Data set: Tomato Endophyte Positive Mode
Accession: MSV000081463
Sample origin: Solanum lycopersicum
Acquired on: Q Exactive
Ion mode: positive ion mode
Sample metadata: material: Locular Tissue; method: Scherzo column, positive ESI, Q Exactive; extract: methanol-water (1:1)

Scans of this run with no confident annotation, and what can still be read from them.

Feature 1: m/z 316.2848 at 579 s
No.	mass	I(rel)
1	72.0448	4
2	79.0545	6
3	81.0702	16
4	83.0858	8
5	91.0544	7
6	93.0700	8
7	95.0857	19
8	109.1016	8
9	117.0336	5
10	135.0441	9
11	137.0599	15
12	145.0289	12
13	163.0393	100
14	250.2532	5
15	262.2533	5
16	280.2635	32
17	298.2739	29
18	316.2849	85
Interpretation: Ion C18H38NO3+, likely [M+H]+ of C18H37NO3; structure open.

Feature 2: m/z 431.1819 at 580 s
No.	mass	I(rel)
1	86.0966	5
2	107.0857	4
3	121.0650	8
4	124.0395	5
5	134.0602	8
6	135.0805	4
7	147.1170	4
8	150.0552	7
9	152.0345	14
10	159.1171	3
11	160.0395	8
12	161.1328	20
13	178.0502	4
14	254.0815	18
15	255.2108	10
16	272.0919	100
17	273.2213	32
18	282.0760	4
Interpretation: Fragments with one fitting formula: 161.1328 C12H17+, 121.0650 C8H9O+, 86.0966 C5H12N+.

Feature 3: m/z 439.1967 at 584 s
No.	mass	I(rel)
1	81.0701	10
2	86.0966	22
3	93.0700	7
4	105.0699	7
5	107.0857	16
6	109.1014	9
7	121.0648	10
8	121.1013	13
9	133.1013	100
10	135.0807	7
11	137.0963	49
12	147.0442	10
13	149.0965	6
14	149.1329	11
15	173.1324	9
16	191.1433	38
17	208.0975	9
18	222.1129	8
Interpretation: Fragments with one fitting formula: 173.1324 C13H17+, 149.1329 C11H17+, 149.0965 C10H13O+, 137.0963 C9H13O+, 135.0807 C9H11O+, 133.1013 C10H13+, 121.1013 C9H13+, 121.0648 C8H9O+, 109.1014 C8H13+, 107.0857 C8H11+, 105.0699 C8H9+, 93.0700 C7H9+, 86.0966 C5H12N+, 81.0701 C6H9+. Possible markers: 86.0966 (leucine or isoleucine immonium).

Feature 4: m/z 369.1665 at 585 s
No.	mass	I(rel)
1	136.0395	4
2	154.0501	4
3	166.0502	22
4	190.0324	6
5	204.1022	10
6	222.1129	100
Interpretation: Formula candidates: C17H25N2O7+ (score 0.72, explains 93%). If right, neutral C17H24N2O7, [M+H]+. If C17H25N2O7+: fragment formulas: 222.1129 C12H16NO3+, 204.1022 C12H14NO2+, 166.0502 C8H8NO3+, 136.0395 C7H6NO2+.

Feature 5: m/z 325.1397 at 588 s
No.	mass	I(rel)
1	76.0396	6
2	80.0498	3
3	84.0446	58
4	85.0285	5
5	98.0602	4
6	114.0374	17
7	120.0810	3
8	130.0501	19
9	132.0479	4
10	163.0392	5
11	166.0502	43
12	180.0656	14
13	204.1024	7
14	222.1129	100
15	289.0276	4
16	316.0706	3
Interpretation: Best ion formula, uncertain: C15H21N2O6+. Likely class: Carboxylic acids and derivatives. Estimated probability 0.69.
Peak assignments: 76.0396 C2H6NO2+; 84.0446 C4H6NO+; 85.0285 C4H5O2+; 130.0501 C5H8NO3+; 163.0392 C9H7O3+; 166.0502 C8H8NO3+; 180.0656 C9H10NO3+; 204.1024 C12H14NO2+; 222.1129 C12H16NO3+

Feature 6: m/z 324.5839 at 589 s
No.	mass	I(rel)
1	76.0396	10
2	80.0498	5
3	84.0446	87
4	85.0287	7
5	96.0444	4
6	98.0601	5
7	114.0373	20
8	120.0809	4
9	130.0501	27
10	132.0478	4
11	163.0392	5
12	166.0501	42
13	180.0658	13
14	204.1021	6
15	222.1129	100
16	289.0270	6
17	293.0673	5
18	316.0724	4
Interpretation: Fragments with one fitting formula: 85.0287 C4H5O2+, 84.0446 C4H6NO+, 76.0396 C2H6NO2+. Possible markers: 84.0446 (glutamate or glutamine fragment).

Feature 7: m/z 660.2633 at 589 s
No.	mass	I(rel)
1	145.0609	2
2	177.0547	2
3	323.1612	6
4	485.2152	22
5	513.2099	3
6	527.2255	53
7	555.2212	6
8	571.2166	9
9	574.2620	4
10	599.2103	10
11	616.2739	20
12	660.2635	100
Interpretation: Neutral losses: CO2 to 616.2739. Formula candidates: C31H43NNaO13+ (score 0.27, explains 96%).

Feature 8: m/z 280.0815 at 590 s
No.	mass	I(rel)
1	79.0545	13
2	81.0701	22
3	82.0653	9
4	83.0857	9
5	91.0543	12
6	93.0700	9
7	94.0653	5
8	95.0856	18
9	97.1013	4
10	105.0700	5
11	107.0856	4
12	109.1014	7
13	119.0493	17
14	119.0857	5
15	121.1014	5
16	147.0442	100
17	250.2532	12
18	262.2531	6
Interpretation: Best ion formula, uncertain: C13H14NO6+. Likely class: Carboxylic acids and derivatives. Estimated probability 0.73.
Peak assignments: 79.0545 C6H7+; 81.0701 C6H9+; 82.0653 C5H8N+; 91.0543 C7H7+; 93.0700 C7H9+; 94.0653 C6H8N+; 95.0856 C7H11+; 105.0700 C8H9+; 107.0856 C8H11+; 119.0493 C8H7O+; 119.0857 C9H11+; 147.0442 C9H7O2+
